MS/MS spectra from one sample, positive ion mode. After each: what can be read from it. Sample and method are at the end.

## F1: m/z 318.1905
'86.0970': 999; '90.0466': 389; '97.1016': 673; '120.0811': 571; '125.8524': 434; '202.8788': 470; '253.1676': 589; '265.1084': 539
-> Ion formula C15H28NO6+; adduct and structure open. A better scan would help confirm this. Confidence 0.91. Retention 6.1 min. CE 30.
Peaks:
- 253.1676 C14H23NO3+•
- 120.0811 C8H10N+
- 97.1016 C7H13+
- 90.0466 C7H6+•
- 86.0970 C5H12N+

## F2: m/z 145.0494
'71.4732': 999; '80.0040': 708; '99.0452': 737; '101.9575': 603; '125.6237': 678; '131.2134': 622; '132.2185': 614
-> Ion formula C6H9O4+; adduct and structure open. Some main peaks are unassigned, so the spectrum may be mixed. Retention 6.1 min. CE 30.

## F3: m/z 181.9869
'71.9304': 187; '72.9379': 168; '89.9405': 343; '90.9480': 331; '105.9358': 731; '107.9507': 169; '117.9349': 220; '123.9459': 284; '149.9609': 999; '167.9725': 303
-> Likely inorganic or metal-containing ion. Confidence 0.80. Retention 6.1 min. CE 30.

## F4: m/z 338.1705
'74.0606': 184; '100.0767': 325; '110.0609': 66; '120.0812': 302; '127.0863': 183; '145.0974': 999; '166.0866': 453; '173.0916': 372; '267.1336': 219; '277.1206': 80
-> [M+H]+ of C16H23N3O5; a weak lead is Ala-Thr-Phe, CC(N)C(=O)NC(C(=O)NC(Cc1ccccc1)C(=O)O)C(C)O or something close to it. Confidence 0.64. Retention 6.2 min. CE 30.
Ranked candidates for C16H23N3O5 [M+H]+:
- Ala-Thr-Phe, CC(N)C(=O)NC(C(=O)NC(Cc1ccccc1)C(=O)O)C(C)O, p=64%
- Thr-Ala-Phe, CC(NC(=O)C(N)C(C)O)C(=O)NC(Cc1ccccc1)C(=O)O, p=5%
- not listed, p=31%
Peaks:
- 166.0866 C9H12NO2+
- 145.0974 C6H13N2O2+
- 127.0863 C6H11N2O+
- 120.0812 C8H10N+
- 110.0609 C6H8NO+
- 100.0767 C5H10NO+
- 74.0606 C3H8NO+

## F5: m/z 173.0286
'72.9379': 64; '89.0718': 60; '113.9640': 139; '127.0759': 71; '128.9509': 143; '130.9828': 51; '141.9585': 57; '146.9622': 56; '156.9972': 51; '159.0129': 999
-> Likely inorganic or metal-containing ion. Confidence 0.80. Retention 6.2 min. CE 30.

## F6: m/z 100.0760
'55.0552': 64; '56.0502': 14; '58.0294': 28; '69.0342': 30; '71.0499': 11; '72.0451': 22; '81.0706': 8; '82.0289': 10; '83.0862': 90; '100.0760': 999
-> Tentative composition C5H10NO+. Confidence 0.85. Retention 6.2 min. CE 30.
Peaks:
- 100.0760 C5H10NO+ precursor
- 72.0451 C3H6NO+ loss of C2H4
- 71.0499 C4H7O+ loss of CH3N
- 69.0342 C4H5O+ loss of CH5N
- 58.0294 C2H4NO+ loss of C3H6
- 56.0502 C3H6N+ loss of C2H4O
- 55.0552 C4H7+ loss of CH3NO

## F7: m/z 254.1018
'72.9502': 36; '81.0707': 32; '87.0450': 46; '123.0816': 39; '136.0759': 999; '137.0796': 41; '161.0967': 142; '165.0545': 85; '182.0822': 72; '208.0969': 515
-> Likely N-Lactoyl-tyrosine (N-Lac-Tyr), CC(O)C(=O)NC(Cc1ccc(O)cc1)C(=O)O (C12H15NO5, [M+H]+). Class: Carboxylic acids and derivatives. Confidence 0.88. Retention 6.2 min. CE 30.
Ranked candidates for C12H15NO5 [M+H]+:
- N-Lactoyl-tyrosine (N-Lac-Tyr), CC(O)C(=O)NC(Cc1ccc(O)cc1)C(=O)O, p=88%
- not listed, p=12%
Peaks:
- 208.0969 C11H14NO3+ loss of CH2O2
- 182.0822 C9H12NO3+ loss of C3H4O2
- 165.0545 C9H9O3+ loss of C3H7NO2
- 161.0967 C11H13O+ loss of CH3NO4
- 136.0759 C8H10NO+ tyrosine immonium
- 87.0450 C4H7O2+

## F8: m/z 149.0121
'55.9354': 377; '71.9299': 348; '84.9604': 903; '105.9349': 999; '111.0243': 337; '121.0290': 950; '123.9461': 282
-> Likely inorganic or metal-containing ion. Confidence 0.80. Retention 6.2 min. CE 30.

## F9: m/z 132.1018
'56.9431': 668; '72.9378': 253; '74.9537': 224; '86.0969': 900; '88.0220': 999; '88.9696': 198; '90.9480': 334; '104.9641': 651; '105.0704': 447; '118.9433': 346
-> Ion formula C6H14NO2+; adduct and structure open. Some main peaks are unassigned, so the spectrum may be mixed. Retention 6.2 min. CE 30.

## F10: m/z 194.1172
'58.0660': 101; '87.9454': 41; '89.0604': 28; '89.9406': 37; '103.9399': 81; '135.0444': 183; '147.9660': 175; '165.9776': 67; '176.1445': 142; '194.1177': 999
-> Tentative composition C11H16NO2+. A better scan would help confirm this. Retention 6.2 min. CE 30.

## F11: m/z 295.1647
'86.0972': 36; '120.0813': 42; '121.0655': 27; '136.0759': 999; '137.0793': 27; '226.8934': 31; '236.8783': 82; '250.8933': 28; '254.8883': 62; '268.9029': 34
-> [M+H]+ of C15H22N2O4; probably H-Tyr-Leu-OH, CC(C)CC(NC(=O)C(N)Cc1ccc(O)cc1)C(=O)O or a near isomer. Class: Carboxylic acids and derivatives. A better scan would help confirm this. Confidence 0.89. Retention 6.2 min. CE 30.
Ranked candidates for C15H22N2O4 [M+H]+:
- H-Tyr-Leu-OH, CC(C)CC(NC(=O)C(N)Cc1ccc(O)cc1)C(=O)O, p=36%
- H-Tyr-Ile-OH, CCC(C)C(NC(=O)C(N)Cc1ccc(O)cc1)C(=O)O, p=8%
- not listed, p=56%
Peaks:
- 136.0759 C8H10NO+
- 120.0813 C8H10N+

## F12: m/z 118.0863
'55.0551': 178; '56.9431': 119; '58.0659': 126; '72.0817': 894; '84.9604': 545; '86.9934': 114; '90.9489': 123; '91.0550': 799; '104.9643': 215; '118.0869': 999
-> Ion formula C5H12NO2+; adduct and structure open. Retention 6.3 min. CE 30.

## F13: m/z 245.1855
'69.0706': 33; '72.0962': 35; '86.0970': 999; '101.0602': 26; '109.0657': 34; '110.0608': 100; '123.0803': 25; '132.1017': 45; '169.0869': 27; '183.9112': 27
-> [M+H]+ of C12H24N2O3; a weak lead is H-Leu-Ile-OH, CCC(C)C(NC(=O)C(N)CC(C)C)C(=O)O or something close to it. Class: Carboxylic acids and derivatives. Confidence 0.51. Retention 6.3 min. CE 30.
Ranked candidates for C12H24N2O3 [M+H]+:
- Isoleucylisoleucine, CCC(C)C(N)C(=O)NC(C(=O)O)C(C)CC, p=6%
- Leucylleucine, CC(C)CC(N)C(=O)NC(CC(C)C)C(=O)O, p=5%
- H-Leu-Ile-OH, CCC(C)C(NC(=O)C(N)CC(C)C)C(=O)O, p=5%
- H-Ile-Leu-OH, CCC(C)C(N)C(=O)NC(CC(C)C)C(=O)O, p=4%
- not listed, p=80%
Peaks:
- 132.1017 C6H14NO2+
- 110.0608 C6H8NO+
- 86.0970 C5H12N+

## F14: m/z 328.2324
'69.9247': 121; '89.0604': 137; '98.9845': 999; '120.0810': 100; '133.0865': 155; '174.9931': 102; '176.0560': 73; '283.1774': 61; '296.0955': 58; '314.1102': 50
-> Tentative composition C14H34NO7+. Some main peaks are unassigned, so the spectrum may be mixed. The spectrum may be mixed. Retention 6.3 min. CE 30.

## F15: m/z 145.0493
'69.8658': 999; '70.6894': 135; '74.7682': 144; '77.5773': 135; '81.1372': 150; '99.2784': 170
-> Tentative composition C6H9O4+. A better scan would help confirm this. Some main peaks are unassigned, so the spectrum may be mixed. Retention 6.3 min. CE 30.

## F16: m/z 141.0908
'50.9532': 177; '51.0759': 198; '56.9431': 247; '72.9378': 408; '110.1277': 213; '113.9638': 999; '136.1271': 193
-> Tentative composition C8H13O2+. Some main peaks are unassigned, so the spectrum may be mixed. Retention 6.3 min. CE 30.

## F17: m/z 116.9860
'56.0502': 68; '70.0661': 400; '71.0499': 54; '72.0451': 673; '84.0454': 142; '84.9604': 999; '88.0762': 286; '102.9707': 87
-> Losses from the precursor: CH4O to 84.9604. Retention 6.3 min. CE 30.

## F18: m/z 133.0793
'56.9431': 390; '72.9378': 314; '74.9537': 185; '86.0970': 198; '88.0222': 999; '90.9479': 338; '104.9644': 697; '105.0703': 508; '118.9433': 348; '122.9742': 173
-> Tentative composition C5H13N2S+. Some main peaks are unassigned, so the spectrum may be mixed. Retention 6.3 min. CE 30.

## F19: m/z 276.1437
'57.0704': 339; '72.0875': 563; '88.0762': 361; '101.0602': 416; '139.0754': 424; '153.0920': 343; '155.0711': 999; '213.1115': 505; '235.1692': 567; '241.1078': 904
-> Tentative composition C12H22NO6+. Confidence 0.60. Retention 6.3 min. CE 30.
Ranked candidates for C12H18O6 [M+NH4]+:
- CC(=O)C1(C)CC2(O)OC(C)(C(C)=O)OC2(C)O1, p=11%
- not listed, p=89%
Peaks:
- 241.1078 C12H17O5+ loss of H2O + NH3
- 155.0711 C8H11O3+
- 153.0920 C9H13O2+
- 139.0754 C8H11O2+
- 101.0602 C5H9O2+
- 88.0762 C4H10NO+
- 57.0704 C4H9+

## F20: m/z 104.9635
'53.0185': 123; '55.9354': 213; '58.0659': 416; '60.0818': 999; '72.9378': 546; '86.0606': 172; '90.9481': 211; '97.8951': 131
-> Probably not a sample metabolite as such: iron adduct ion, FeCH5O2+. Confidence 0.97. Retention 6.3 min. CE 30.

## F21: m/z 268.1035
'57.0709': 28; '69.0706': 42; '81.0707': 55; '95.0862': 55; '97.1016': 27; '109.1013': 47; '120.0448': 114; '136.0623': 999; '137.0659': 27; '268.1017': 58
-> [M+H]+ of C10H13N5O4; probably Adenosine, Nc1ncnc2c1ncn2C1OC(CO)C(O)C1O or a near isomer. Confidence 0.79. Retention 6.4 min. CE 30.
Ranked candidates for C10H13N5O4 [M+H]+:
- Adenosine, Nc1ncnc2c1ncn2C1OC(CO)C(O)C1O, p=39%
- not listed, p=61%
Peaks:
- 136.0623 C5H6N5+
- 120.0448 C7H6NO+
- 95.0862 C7H11+
- 81.0707 C6H9+
- 69.0706 C5H9+

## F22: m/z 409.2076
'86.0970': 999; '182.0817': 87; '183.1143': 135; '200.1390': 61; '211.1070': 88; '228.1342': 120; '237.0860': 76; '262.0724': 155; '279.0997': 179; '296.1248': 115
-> [M+H]+ of C19H28N4O6; a weak lead is Ile-Asn-Tyr, CCC(C)C(N)C(=O)NC(CC(N)=O)C(=O)NC(Cc1ccc(O)cc1)C(=O)O or something close to it. Confidence 0.53. Retention 6.4 min. CE 30.
Ranked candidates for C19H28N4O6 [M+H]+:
- Ile-Asn-Tyr, CCC(C)C(N)C(=O)NC(CC(N)=O)C(=O)NC(Cc1ccc(O)cc1)C(=O)O, p=17%
- Leu-Asn-Tyr, CC(C)CC(N)C(=O)NC(CC(N)=O)C(=O)NC(Cc1ccc(O)cc1)C(=O)O, p=14%
- not listed, p=69%
Peaks:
- 296.1248 C13H18N3O5+
- 279.0997 C13H15N2O5+
- 262.0724 C13H12NO5+
- 228.1342 C10H18N3O3+
- 183.1143 C9H15N2O2+
- 182.0817 C9H12NO3+
- 86.0970 C5H12N+

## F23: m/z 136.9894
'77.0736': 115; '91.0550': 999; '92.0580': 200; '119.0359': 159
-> Probably not a sample metabolite as such: iron adduct ion, FeC2H9O3+. A better scan would help confirm this. Confidence 0.95. Retention 6.4 min. CE 30.

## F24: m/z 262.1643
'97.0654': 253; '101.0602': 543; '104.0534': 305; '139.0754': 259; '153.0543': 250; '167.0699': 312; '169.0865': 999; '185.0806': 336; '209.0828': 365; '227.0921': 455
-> Ion formula C12H24NO5+; adduct and structure open. Retention 6.4 min. CE 30.

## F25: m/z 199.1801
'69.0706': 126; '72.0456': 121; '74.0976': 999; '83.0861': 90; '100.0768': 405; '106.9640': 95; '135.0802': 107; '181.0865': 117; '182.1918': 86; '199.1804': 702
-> Tentative composition C11H23N2O+. A better scan would help confirm this. Confidence 0.79. Retention 6.4 min. CE 30.
Ranked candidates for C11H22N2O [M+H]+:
- 3-cyclohexyl-1,1-diethylurea, CCN(CC)C(=O)NC1CCCCC1, p=14%
- 1-butyl-3-cyclohexylurea, CCCCNC(=O)NC1CCCCC1, p=3%
- not listed, p=83%
Peaks:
- 199.1804 C11H23N2O+ precursor
- 100.0768 C5H10NO+ loss of C6H13N
- 83.0861 C6H11+
- 74.0976 C4H12N+
- 72.0456 C3H6NO+
- 69.0706 C5H9+

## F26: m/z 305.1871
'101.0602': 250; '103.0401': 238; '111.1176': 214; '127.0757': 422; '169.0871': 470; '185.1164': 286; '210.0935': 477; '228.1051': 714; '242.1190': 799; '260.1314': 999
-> Losses from the precursor: C2H7N to 260.1314. Fragments with one fitting formula: 169.0871 C9H13O3+, 127.0757 C7H11O2+, 111.1176 C8H15+, 101.0602 C5H9O2+. Retention 6.4 min. CE 30.

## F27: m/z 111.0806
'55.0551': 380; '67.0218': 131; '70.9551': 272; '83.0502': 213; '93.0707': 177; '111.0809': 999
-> Tentative composition C7H11O+. Confidence 0.83. Retention 6.4 min. CE 30.
Ranked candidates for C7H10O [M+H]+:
- hepta-1,2,6-trien-4-ol, C=C=CC(O)CC=C, p=8%
- 4-methylhexa-1,4-dien-3-one, C=CC(=O)C(C)=CC, p=4%
- hepta-1,4-dien-3-one, C=CC(=O)C=CCC, p=3%
- not listed, p=85%
Peaks:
- 111.0809 C7H11O+ precursor
- 93.0707 C7H9+ loss of H2O
- 83.0502 C5H7O+ loss of C2H4
- 55.0551 C4H7+ loss of C3H4O

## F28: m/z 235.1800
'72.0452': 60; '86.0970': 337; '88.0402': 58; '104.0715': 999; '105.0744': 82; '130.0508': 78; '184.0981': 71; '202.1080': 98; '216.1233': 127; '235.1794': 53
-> Ion formula C14H23N2O+; adduct and structure open. A better scan would help confirm this. Some main peaks are unassigned, so the spectrum may be mixed. Retention 6.4 min. CE 30.

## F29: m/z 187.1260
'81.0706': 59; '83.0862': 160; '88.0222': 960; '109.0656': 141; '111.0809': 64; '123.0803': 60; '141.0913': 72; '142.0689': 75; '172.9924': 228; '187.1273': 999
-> Likely formula C9H18N2S ([M+H]+, ion C9H19N2S+). Confidence 0.73. Retention 6.4 min. CE 30.
Ranked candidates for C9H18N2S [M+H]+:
- 3-cyclohexyl-1,1-dimethylthiourea, CN(C)C(=S)NC1CCCCC1, p=45%
- not listed, p=55%
Peaks:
- 187.1273 C9H19N2S+ precursor
- 142.0689 C7H12NS+ loss of C2H7N
- 88.0222 C3H6NS+ loss of C6H13N
- 83.0862 C6H11+
- 81.0706 C6H9+

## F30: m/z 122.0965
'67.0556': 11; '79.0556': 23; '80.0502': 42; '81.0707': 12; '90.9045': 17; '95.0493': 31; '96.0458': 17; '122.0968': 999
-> Ion formula C8H12N+; adduct and structure open. A better scan would help confirm this. Retention 6.4 min. CE 30.

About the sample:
Sample origin: Homo sapiens
MS platform: Agilent 6545 QTOF
Sample metadata: extract: 80% methanol; genotype: KDM2B knockdown (shKDM2B); material: breast cancer cells; strain: MDA-MB-231; chromatography: Reversed phase; Agilent InfityLab Poroshell 120 SB-C18 (100 x 2.1mm, 2.7um)
Project: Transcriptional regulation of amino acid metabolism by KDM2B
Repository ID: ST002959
